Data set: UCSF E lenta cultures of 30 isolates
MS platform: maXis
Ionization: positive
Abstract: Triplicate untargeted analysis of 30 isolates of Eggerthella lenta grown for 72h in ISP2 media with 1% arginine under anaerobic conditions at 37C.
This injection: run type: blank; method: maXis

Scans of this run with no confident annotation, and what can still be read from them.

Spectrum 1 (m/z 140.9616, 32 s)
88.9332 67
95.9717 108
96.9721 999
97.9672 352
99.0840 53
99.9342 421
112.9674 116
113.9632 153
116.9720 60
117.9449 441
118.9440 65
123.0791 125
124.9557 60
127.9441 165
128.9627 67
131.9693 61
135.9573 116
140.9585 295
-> Likely inorganic or metal-containing ion. (p = 0.80)

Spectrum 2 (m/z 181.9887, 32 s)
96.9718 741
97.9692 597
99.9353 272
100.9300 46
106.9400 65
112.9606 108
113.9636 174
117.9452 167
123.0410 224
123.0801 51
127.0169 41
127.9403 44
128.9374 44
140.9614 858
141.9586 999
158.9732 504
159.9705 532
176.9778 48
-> Likely inorganic or metal-containing ion. (p = 0.65)

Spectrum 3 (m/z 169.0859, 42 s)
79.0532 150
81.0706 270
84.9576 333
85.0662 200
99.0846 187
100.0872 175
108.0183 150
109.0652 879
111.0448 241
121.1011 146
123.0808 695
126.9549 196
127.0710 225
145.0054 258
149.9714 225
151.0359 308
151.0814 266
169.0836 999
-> Mass differences fit CH2O2 to 123.0808, C2H4O2 to 109.0652. By mass alone: 121.1011 C9H13+, 111.0448 C6H7O2+, 81.0706 C6H9+.

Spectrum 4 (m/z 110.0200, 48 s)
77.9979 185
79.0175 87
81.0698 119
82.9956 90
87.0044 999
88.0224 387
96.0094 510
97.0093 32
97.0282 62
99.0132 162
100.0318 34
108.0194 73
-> Probably not a sample metabolite as such: magnesium adduct ion, MgC2H7O2Na+. This scan alone may not settle the call. (p = 0.80)

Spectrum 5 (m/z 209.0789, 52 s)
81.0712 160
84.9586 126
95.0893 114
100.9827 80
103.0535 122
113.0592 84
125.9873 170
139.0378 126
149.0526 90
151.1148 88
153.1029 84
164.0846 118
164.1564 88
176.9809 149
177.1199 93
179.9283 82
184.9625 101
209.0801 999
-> Composition C9H14NaO4+; not identified further. This ion alone may not settle the call.

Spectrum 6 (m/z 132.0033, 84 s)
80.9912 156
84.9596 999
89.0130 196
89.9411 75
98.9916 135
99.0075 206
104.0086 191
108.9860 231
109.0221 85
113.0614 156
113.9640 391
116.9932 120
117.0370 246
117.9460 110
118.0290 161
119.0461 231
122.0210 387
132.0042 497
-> Mass differences fit CO to 104.0086. By mass alone: 99.0075 C4H3O3+.

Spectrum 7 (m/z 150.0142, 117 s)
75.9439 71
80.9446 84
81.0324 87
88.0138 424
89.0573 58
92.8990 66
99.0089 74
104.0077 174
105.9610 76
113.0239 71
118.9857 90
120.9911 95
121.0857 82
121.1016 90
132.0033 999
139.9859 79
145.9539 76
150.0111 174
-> Mass differences fit H2O to 132.0033, CH2O2 to 104.0077.

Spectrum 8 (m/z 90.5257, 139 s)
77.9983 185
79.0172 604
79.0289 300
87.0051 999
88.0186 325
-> No confident match or formula.

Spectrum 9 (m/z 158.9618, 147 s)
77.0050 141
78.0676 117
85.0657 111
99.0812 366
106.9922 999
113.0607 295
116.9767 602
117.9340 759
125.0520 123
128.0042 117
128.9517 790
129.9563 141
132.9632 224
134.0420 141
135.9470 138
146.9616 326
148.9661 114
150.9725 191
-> Mass differences fit CH2O to 128.9517.

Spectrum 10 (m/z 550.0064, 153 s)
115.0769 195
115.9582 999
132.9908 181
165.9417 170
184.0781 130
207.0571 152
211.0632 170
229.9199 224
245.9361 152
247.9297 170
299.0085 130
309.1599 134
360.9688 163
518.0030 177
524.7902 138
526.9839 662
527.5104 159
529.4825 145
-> Likely inorganic or metal-containing ion. (p = 0.65)

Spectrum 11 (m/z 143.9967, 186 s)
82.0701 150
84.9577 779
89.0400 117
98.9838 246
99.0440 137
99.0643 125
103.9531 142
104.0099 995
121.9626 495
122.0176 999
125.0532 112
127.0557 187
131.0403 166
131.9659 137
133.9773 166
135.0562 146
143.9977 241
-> Likely inorganic or metal-containing ion. This scan alone may not settle the call. (p = 0.77)

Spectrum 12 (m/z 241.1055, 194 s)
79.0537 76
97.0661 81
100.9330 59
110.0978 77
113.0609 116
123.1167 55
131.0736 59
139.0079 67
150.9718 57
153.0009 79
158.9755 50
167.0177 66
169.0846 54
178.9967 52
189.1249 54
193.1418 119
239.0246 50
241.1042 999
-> By mass alone: 123.1167 C9H15+, 113.0609 C6H9O2+, 79.0537 C6H7+.

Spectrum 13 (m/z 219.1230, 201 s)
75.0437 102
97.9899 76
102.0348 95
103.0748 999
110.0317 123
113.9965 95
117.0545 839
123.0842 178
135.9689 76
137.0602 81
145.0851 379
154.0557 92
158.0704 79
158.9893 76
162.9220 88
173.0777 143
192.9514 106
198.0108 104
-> Fragments: 137.0602 C8H9O2+, 117.0545 C5H9O3+, 103.0748 C5H11O2+, 75.0437 C3H7O2+. Tentative composition C10H19O5+. (p = 0.58).
Ranked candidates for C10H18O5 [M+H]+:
CCOC(=O)CCC1(C)OCC(CO)O1 10%
ethyl 2-(1-ethoxy-1-oxopropan-2-yl)oxypropanoate, CCOC(=O)C(C)OC(C)C(=O)OCC 6%
ethyl 3-(5-hydroxy-2-methyl-1,3-dioxan-2-yl)propanoate, CCOC(=O)CCC1(C)OCC(O)CO1 5%
none of these 79%

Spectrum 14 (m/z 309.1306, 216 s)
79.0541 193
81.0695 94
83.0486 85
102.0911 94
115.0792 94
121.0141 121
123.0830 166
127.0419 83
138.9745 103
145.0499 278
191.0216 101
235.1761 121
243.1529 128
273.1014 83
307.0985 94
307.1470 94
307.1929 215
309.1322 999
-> By mass alone: 81.0695 C6H9+, 79.0541 C6H7+.

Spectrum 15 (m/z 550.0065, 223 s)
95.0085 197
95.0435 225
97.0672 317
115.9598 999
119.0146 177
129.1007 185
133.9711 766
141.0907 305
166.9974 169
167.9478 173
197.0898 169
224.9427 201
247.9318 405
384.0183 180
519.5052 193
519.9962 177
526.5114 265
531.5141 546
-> Mass differences fit CH2O to 519.9962.
